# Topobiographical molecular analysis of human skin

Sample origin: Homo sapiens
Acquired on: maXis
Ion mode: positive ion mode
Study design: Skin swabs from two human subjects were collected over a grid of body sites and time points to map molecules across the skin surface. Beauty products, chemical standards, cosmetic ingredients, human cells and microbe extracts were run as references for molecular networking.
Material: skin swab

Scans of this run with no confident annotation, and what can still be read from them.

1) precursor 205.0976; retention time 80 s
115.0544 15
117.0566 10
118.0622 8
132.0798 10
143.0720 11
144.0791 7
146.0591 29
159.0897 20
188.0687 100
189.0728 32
Likely Tryptophan, NC(Cc1c[nH]c2ccccc12)C(=O)O (C11H12N2O2, [M+H]+). Likely class: Indoles and derivatives. Confidence 0.80.
Candidates for C11H12N2O2 [M+H]+, with the chance of each: Tryptophan, NC(Cc1c[nH]c2ccccc12)C(=O)O: 0.80; not listed: 0.20
Annotated peaks: 188.0687 = C11H10NO2+ (NH3 lost); 159.0897 = C10H11N2+ tryptophan immonium; 146.0591 = C9H8NO+ (C2H5NO lost); 144.0791 = C10H10N+ (CH3NO2 lost); 132.0798 = C9H10N+ (piece *Cc1c[nH]c2ccccc12); 115.0544 = C9H7+ (C2H6N2O2 lost)

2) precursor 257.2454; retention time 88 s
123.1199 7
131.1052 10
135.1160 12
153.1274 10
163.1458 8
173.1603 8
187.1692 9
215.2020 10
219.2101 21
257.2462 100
Tentative composition C16H33O2+.

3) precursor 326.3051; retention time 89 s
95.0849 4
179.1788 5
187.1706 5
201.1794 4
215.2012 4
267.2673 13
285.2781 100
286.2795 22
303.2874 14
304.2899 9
Tentative composition C20H40NO2+. This scan alone may not settle the call. Confidence 0.86.
Annotated peaks: 285.2781 = C18H37O2+ (C2H3N lost); 267.2673 = C18H35O+ (C2H5NO lost); 215.2012 = C13H27O2+; 179.1788 = C13H23+; 95.0849 = C7H11+

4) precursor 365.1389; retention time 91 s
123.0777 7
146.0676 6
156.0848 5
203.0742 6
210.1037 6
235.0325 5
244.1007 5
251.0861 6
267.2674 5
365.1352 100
Tentative composition C20H22NaO5+. Another ion of the same compound would help confirm this.

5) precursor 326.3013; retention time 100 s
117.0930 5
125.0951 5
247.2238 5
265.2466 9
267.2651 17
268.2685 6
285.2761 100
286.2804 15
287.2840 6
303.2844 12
Tentative composition C20H40NO2+. This scan alone may not settle the call. Confidence 0.88.
Annotated peaks: 285.2761 = C18H37O2+ (C2H3N lost); 267.2651 = C18H35O+ (C2H5NO lost); 125.0951 = C8H13O+

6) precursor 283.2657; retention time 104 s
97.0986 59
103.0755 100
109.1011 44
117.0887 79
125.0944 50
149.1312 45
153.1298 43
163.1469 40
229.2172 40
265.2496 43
Tentative composition C18H35O2+. Much of the strong signal is not assigned to this ion.

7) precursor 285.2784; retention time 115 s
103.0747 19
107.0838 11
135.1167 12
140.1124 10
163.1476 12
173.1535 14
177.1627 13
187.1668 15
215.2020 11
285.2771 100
Tentative composition C18H37O2+.

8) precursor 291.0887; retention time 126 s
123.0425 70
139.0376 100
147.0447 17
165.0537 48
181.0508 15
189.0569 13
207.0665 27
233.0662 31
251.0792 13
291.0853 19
Tentatively epicatechin, Oc1cc(O)c2c(c1)OC(c1ccc(O)c(O)c1)C(O)C2 or a related isomer (C15H14O6, [M+H]+). Confidence 0.56.
Candidates for C15H14O6 [M+H]+, with the chance of each: epicatechin, Oc1cc(O)c2c(c1)OC(c1ccc(O)c(O)c1)C(O)C2: 0.29; Robinetinidol, Oc1ccc2c(c1)OC(c1cc(O)c(O)c(O)c1)C(O)C2: 0.05; not listed: 0.66
Annotated peaks: 291.0853 = C15H15O6+ precursor; 207.0665 = C11H11O4+ (C4H4O2 lost); 165.0537 = C9H9O3+; 147.0447 = C9H7O2+; 139.0376 = C7H7O3+; 123.0425 = C7H7O2+

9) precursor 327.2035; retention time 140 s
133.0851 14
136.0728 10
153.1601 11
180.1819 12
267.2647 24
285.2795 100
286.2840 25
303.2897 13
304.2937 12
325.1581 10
Tentative composition C14H31O8+. This scan alone may not settle the call. Much of the strong signal is not assigned to this ion.

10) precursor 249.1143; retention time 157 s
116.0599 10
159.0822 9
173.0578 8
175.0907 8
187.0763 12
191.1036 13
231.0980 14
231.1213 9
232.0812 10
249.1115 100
Tentative composition C14H17O4+. This scan alone may not settle the call.

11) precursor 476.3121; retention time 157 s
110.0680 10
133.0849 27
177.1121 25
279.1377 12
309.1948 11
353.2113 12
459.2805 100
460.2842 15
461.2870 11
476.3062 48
Tentative composition C26H42N3O5+. Confidence 0.57.
Annotated peaks: 476.3062 = C26H42N3O5+ precursor; 459.2805 = C26H39N2O5+ (NH3 lost); 353.2113 = C23H29O3+

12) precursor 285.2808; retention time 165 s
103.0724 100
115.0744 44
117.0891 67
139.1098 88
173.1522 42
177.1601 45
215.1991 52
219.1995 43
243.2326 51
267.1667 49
Tentative composition C18H37O2+. This scan alone may not settle the call.

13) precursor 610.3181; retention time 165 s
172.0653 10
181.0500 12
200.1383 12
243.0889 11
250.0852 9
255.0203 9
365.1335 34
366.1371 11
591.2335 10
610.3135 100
Tentative composition C38H44NO6+. Another ion of the same compound would help confirm this. Confidence 0.59.
Annotated peaks: 610.3135 = C38H44NO6+ precursor; 365.1335 = C22H21O5+; 250.0852 = C16H12NO2+; 181.0500 = C9H9O4+

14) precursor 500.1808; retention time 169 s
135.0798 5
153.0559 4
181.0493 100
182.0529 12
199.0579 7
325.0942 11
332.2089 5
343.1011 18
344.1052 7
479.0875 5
C22H30NO12+; most likely C22H26O12 as [M+NH4]+. No structure assigned. This scan alone may not settle the call. Confidence 0.79.
Candidates for C22H26O12 [M+NH4]+, with the chance of each: 4-Hydroxy-2-methoxyphenol 1-O-(6-O-syringoyl)glucoside, COc1cc(O)ccc1OC1OC(COC(=O)c2cc(OC)c(O)c(OC)c2)C(O)C(O)C1O: 0.30; COc1cc(OC2OC(COC(=O)c3cc(OC)c(O)c(OC)c3)C(O)C(O)C2O)ccc1O: 0.11; COc1ccc(OC2OC(COC(=O)c3cc(OC)c(O)c(OC)c3)C(O)C(O)C2O)c(O)c1: 0.07; not listed: 0.52
Annotated peaks: 343.1011 = C15H19O9+; 199.0579 = C9H11O5+; 181.0493 = C9H9O4+; 135.0798 = C9H11O+

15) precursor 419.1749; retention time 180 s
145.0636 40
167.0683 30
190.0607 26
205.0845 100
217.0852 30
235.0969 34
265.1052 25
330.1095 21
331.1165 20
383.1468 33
Reads as metal adduct ion. Confidence 0.55.

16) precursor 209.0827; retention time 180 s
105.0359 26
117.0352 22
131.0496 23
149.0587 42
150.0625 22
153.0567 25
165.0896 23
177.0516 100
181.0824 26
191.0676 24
Tentative composition C11H13O4+. Confidence 0.86.
Candidates for C11H12O4 [M+H]+, with the chance of each: Methyl ferulate, COC(=O)C=Cc1ccc(O)c(OC)c1: 0.10; Sinapaldehyde, COc1cc(C=CC=O)cc(OC)c1O: 0.06; not listed: 0.84
Annotated peaks: 191.0676 = C11H11O3+ (H2O lost); 177.0516 = C10H9O3+ (CH4O lost); 165.0896 = C10H13O2+ (CO2 lost); 149.0587 = C9H9O2+ (C2H4O2 lost); 131.0496 = C9H7O+ (C2H6O3 lost)

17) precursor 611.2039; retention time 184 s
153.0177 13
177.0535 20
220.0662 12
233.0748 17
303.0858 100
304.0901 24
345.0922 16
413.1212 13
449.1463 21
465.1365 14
Tentatively Neohesperidin, COc1ccc(C2CC(=O)c3c(O)cc(OC4OC(CO)C(O)C(O)C4OC4OC(C)C(O)C(O)C4O)cc3O2)cc1O or a related isomer (C28H34O15, [M+H]+). Confidence 0.58.
Annotated peaks: 465.1365 = C22H25O11+; 413.1212 = C22H21O8+; 345.0922 = C18H17O7+; 303.0858 = C16H15O6+; 177.0535 = C10H9O3+; 153.0177 = C7H5O4+

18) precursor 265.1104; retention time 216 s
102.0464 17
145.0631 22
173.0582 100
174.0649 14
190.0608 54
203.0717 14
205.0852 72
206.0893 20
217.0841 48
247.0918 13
Reads as metal adduct ion. Confidence 0.55.

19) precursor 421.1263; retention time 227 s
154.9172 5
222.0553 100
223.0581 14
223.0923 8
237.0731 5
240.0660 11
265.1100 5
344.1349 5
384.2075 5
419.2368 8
Tentative composition C18H26N2NaO4S2+. This scan alone may not settle the call. Confidence 0.58.
Annotated peaks: 344.1349 = C16H26NO3S2+ (C2NNaO lost)

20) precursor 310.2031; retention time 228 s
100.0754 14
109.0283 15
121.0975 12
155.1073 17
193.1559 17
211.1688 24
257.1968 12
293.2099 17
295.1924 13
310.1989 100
Tentative composition C17H28NO4+. This scan alone may not settle the call.

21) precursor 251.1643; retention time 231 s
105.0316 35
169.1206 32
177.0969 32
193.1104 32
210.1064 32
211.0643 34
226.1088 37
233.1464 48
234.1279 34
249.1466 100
Tentative composition C15H23O3+. This scan alone may not settle the call.

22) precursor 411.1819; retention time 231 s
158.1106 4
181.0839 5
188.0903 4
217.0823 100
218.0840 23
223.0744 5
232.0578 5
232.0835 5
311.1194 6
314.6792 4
Tentative composition C22H28NaO6+. Confidence 0.69.
Annotated peaks: 223.0744 = C15H11O2+

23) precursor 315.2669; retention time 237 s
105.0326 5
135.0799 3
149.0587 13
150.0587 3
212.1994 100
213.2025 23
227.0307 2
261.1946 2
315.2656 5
Tentatively 2-[3-(decanoylamino)propyl-dimethylazaniumyl]acetate, CCCCCCCCCC(=O)NCCC[N+](C)(C)CC(=O)[O-] (C17H34N2O3, [M+H]+). Confidence 0.52.
Candidates for C17H34N2O3 [M+H]+, with the chance of each: 2-[3-(decanoylamino)propyl-dimethylazaniumyl]acetate, CCCCCCCCCC(=O)NCCC[N+](C)(C)CC(=O)[O-]: 0.52; not listed: 0.48
Annotated peaks: 315.2656 = C17H35N2O3+ precursor; 212.1994 = C13H26NO+; 149.0587 = C9H9O2+; 105.0326 = C7H5O+

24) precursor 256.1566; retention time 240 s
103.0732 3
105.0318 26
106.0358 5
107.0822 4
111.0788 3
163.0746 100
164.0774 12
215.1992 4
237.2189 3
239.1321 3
C13H22NO4+; most likely C13H18O4 as [M+NH4]+. No structure assigned. This scan alone may not settle the call. Confidence 0.70.
Annotated peaks: 163.0746 = C10H11O2+ (C3H11NO2 lost); 105.0318 = C7H5O+

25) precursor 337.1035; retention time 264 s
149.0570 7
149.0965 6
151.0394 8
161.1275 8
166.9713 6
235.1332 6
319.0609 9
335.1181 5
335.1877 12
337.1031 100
Tentative composition C18H18NaO5+. Another ion of the same compound would help confirm this.

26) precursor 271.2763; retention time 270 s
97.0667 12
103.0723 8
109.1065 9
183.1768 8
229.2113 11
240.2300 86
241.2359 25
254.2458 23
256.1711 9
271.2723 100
Tentatively putrescine-C12:0, CCCCCCCCCCCC(=O)NCCCCN or a related isomer (C16H34N2O, [M+H]+). Confidence 0.51.
Annotated peaks: 271.2723 = C16H35N2O+ precursor; 254.2458 = C16H32NO+ (NH3 lost); 240.2300 = C15H30NO+ (CH5N lost)

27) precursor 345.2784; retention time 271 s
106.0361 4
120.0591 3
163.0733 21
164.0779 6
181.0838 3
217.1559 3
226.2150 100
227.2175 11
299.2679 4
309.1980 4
Likely CCCCCCCCCCCC(=O)NCCN(CCO)CC(=O)O or a close isomer (C18H36N2O4, [M+H]+). Confidence 0.75.
Candidates for C18H36N2O4 [M+H]+, with the chance of each: CCCCCCCCCCCC(=O)NCCN(CCO)CC(=O)O: 0.75; not listed: 0.25
Annotated peaks: 226.2150 = C14H28NO+; 163.0733 = C10H11O2+

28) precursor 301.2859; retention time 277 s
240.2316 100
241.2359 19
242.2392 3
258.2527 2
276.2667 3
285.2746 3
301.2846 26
C17H37N2O2+; most likely C17H36N2O2 as [M+H]+. No structure assigned. This scan alone may not settle the call. Confidence 0.82.
Candidates for C17H36N2O2 [M+H]+, with the chance of each: lauramidopropyl dimethylamine oxide, CCCCCCCCCCCC(=O)NCCC[N+](C)(C)[O-]: 0.40; not listed: 0.60
Annotated peaks: 301.2846 = C17H37N2O2+ precursor; 240.2316 = C15H30NO+ (C2H7NO lost)

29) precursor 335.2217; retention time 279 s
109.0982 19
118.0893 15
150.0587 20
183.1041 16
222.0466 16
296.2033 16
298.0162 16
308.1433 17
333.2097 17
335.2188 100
Tentative composition C20H31O4+. This scan alone may not settle the call. Much of the strong signal is not assigned to this ion.

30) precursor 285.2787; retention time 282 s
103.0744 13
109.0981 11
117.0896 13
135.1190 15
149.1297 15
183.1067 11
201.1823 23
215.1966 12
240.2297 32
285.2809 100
Tentative composition C18H37O2+. This scan alone may not settle the call.

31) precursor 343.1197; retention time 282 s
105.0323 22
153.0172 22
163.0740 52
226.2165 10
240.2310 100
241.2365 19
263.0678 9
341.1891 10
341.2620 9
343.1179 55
The ion is C19H19O6+. This scan alone may not settle the call.

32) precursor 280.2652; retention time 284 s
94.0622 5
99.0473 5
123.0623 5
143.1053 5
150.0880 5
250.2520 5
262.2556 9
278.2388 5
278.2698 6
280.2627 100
Tentative composition C18H34NO+. This scan alone may not settle the call.

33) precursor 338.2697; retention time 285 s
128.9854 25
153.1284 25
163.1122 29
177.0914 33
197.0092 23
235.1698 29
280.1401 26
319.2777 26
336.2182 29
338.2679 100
Tentative composition C20H36NO3+.

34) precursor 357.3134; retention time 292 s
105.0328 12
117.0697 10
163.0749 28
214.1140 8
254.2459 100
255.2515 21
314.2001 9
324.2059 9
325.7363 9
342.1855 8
Tentatively carboxymethyl-dimethyl-[3-(tridecanoylamino)propyl]azanium, CCCCCCCCCCCCC(=O)NCCC[N+](C)(C)CC(=O)[O-] or a related isomer (C20H40N2O3, [M+H]+). This scan alone may not settle the call. Confidence 0.61.
Candidates for C20H40N2O3 [M+H]+, with the chance of each: carboxymethyl-dimethyl-[3-(tridecanoylamino)propyl]azanium, CCCCCCCCCCCCC(=O)NCCC[N+](C)(C)CC(=O)[O-]: 0.61; not listed: 0.39
Annotated peaks: 254.2459 = C16H32NO+; 163.0749 = C10H11O2+; 117.0697 = C9H9+; 105.0328 = C7H5O+
